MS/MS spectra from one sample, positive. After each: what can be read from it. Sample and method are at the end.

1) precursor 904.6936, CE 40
strong (>30%): 89.0605 [C4H9O2+] 133.0861 [C6H13O3+]
medium (5-30%): 69.0709 [C5H9+] 71.0864 [C5H11+] 73.0659 [C4H9O+] 77.9578 81.0705 [C6H9+] 83.0866 [C6H11+] 85.1021 [C6H13+] 86.0971 87.0451 [C4H7O2+] 95.0862 [C7H11+] 111.0974 117.0917 [C6H13O2+] 177.1132 [C8H17O4+] 241.7306 301.7755 301.8098 342.3116 587.8605 635.8177 644.5319 723.4393 887.1060
Assignment: Likely formula C46H94O15 ([M+NH4]+, ion C46H98NO15+). (p = 0.90). RT 217 s.
Candidates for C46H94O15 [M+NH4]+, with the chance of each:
  0.49 CCCCCCCCCCCCCCCCCCOCCOCCOCCOCCOCCOCCOCCOCCOCCOCCOCCOCCOCCOCCO
  0.51 something else

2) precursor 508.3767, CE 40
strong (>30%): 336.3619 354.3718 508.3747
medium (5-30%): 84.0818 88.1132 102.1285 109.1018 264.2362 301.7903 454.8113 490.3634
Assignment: Low-mass fragments fit 109.1018 C8H13+, 102.1285 C6H16N+, 88.1132 C5H14N+, 84.0818 C5H10N+. Commonly read as 84.0818 (lysine or pipecolate immonium), though other structures fit. Formula: undetermined. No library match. RT 218 s.

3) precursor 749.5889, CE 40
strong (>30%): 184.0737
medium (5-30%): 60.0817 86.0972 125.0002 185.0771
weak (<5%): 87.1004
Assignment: [M+H]+ of PC 33:0, C41H82NO8P. The selected precursor is its M+1 isotope peak. (p = 0.92) The spectrum may be mixed. RT 218 s.

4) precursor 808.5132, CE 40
strong (>30%): 86.0972 [C5H12N+] 184.0736 [C5H15NO4P+] 309.2426
medium (5-30%): 67.0552 [C5H7+] 69.0708 [C5H9+] 79.0552 [C6H7+] 81.0708 [C6H9+] 91.0552 [C7H7+] 95.0864 [C7H11+] 125.0004 [C2H6O4P+] 301.8076 385.2738 [C18H42O6P+]
weak (<5%): 93.0709 [C7H9+] 98.9852 [H4O4P+] 105.0707 [C8H9+]
Assignment: Probably PS 38:6, C44H74NO10P, as [M+H]+. (p = 0.82). RT 219 s.

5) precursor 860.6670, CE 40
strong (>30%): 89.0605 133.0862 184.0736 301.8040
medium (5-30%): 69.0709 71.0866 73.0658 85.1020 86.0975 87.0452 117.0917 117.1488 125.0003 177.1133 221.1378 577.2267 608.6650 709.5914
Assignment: Low-mass fragments fit 117.0917 C6H13O2+, 89.0605 C4H9O2+, 87.0452 C4H7O2+, 86.0975 C5H12N+, 85.1020 C6H13+, 73.0658 C4H9O+, 69.0709 C5H9+. Commonly read as 89.0605 (polyethylene glycol unit), though other structures fit. Formula: undetermined. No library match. RT 219 s.

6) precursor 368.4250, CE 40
strong (>30%): 368.4256 [precursor]
medium (5-30%): 60.0817 [C3H10N+]
weak (<5%): 57.0708 [C4H9+] 58.0661 [C3H8N+] 71.0864 [C5H11+] 85.1021 [C6H13+] 92.1024 113.0603 301.7805
Assignment: [M]+ of C25H54N; probably docosyl(trimethyl)azanium, CCCCCCCCCCCCCCCCCCCCCC[N+](C)(C)C or a near isomer. Likely class: Organonitrogen compounds. (p = 0.71). RT 219 s.
Candidates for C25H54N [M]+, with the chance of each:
  0.71 docosyl(trimethyl)azanium, CCCCCCCCCCCCCCCCCCCCCC[N+](C)(C)C
  0.29 something else

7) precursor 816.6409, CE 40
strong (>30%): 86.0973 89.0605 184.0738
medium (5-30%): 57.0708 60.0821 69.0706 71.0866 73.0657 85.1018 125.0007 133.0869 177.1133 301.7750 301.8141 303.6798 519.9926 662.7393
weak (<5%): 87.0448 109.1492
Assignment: Low-mass fragments fit 133.0869 C6H13O3+, 89.0605 C4H9O2+, 86.0973 C5H12N+, 85.1018 C6H13+, 73.0657 C4H9O+, 69.0706 C5H9+, 57.0708 C4H9+. Commonly read as 133.0869 (polyethylene glycol unit), 89.0605 (polyethylene glycol unit), though other structures fit. Formula: undetermined. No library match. RT 220 s.

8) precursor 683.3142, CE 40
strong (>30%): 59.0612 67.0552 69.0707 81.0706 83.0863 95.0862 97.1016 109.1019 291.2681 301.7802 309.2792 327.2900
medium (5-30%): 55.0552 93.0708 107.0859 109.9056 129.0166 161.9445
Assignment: Low-mass fragments fit 109.1019 C8H13+, 107.0859 C8H11+, 97.1016 C7H13+, 95.0862 C7H11+, 93.0708 C7H9+, 83.0863 C6H11+, 81.0706 C6H9+, 69.0707 C5H9+, 67.0552 C5H7+, 59.0612 C2H7N2+. Formula: undetermined. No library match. RT 221 s.

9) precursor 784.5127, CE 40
strong (>30%): 86.0972 [C5H12N+] 184.0737 [C5H15NO4P+] 285.2430
medium (5-30%): 57.0345 [C3H5O+] 57.0709 [C4H9+] 60.0819 [C3H10N+] 67.0552 [C5H7+] 71.0866 [C5H11+] 79.0552 [C6H7+] 81.0709 [C6H9+] 91.0551 [C7H7+] 93.0710 [C7H9+] 95.0865 [C7H11+] 125.0002 [C2H6O4P+] 301.8067 385.2743 [C18H42O6P+]
weak (<5%): 55.0554 [C4H7+] 69.0710 [C5H9+] 85.1021 [C6H13+]
Assignment: Likely formula C42H74NO10P ([M+H]+, ion C42H75NO10P+). (p = 0.81). RT 221 s.

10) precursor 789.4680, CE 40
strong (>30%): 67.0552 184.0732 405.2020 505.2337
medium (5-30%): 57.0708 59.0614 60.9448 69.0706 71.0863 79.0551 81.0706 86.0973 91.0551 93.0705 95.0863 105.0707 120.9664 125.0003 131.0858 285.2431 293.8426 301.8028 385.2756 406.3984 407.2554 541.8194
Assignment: Low-mass fragments fit 105.0707 C8H9+, 95.0863 C7H11+, 93.0705 C7H9+, 91.0551 C7H7+, 86.0973 C5H12N+, 81.0706 C6H9+, 79.0551 C6H7+, 71.0863 C5H11+, 69.0706 C5H9+, 67.0552 C5H7+. Commonly read as 91.0551 (benzyl or tropylium), though other structures fit. Formula: undetermined. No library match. RT 221 s.

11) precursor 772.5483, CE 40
strong (>30%): 86.0972 [C5H12N+] 184.0737 [C5H15NO4P+]
medium (5-30%): 57.0708 [C4H9+] 89.0607 125.0003 [C2H6O4P+] 133.0861
weak (<5%): 60.0817 [C3H10N+] 71.0865 [C5H11+]
Assignment: Probably PC 34:3;O, C42H78NO9P, as [M+H]+. (p = 0.84) The spectrum may be mixed. RT 221 s.

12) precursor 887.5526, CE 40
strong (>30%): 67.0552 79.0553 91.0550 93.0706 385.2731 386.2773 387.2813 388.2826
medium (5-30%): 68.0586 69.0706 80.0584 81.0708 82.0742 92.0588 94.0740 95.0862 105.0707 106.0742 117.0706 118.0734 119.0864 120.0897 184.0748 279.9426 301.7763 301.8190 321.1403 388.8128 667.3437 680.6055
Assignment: Low-mass fragments fit 119.0864 C9H11+, 117.0706 C9H9+, 105.0707 C8H9+, 95.0862 C7H11+, 93.0706 C7H9+, 91.0550 C7H7+, 81.0708 C6H9+, 79.0553 C6H7+, 69.0706 C5H9+, 67.0552 C5H7+. Commonly read as 91.0550 (benzyl or tropylium), though other structures fit. Formula: undetermined. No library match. RT 223 s.

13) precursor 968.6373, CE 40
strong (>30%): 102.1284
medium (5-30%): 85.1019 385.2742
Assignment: Low-mass fragments fit 102.1284 C6H16N+, 85.1019 C6H13+. Formula: undetermined. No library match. RT 223 s.

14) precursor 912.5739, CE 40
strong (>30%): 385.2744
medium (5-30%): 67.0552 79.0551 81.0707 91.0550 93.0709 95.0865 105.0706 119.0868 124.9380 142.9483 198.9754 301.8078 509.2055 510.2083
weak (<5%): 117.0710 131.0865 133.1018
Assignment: Low-mass fragments fit 119.0868 C9H11+, 105.0706 C8H9+, 95.0865 C7H11+, 93.0709 C7H9+, 91.0550 C7H7+, 81.0707 C6H9+, 79.0551 C6H7+, 67.0552 C5H7+. Commonly read as 91.0550 (benzyl or tropylium), though other structures fit. Formula: undetermined. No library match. RT 224 s.

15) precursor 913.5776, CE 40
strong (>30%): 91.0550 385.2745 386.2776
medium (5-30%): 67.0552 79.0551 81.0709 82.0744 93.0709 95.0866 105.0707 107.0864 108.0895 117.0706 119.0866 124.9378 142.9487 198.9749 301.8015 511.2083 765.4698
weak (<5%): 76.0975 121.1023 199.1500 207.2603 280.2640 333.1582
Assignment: Low-mass fragments fit 119.0866 C9H11+, 117.0706 C9H9+, 107.0864 C8H11+, 105.0707 C8H9+, 95.0866 C7H11+, 93.0709 C7H9+, 91.0550 C7H7+, 81.0709 C6H9+, 79.0551 C6H7+, 67.0552 C5H7+. Commonly read as 91.0550 (benzyl or tropylium), though other structures fit. Formula: undetermined. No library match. RT 224 s.

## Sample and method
Species: Homo sapiens; Rickettsia parkeri
Instrument: Thermo Q Exactive HF hybrid Orbitrap
Study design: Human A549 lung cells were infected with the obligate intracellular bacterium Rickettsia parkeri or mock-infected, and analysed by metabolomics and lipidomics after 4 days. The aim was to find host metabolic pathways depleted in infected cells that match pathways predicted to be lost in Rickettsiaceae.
Material: A549 cells
Time: 4 days
Strain: A549
Treatment: Rickettsia parkeri infection
Study: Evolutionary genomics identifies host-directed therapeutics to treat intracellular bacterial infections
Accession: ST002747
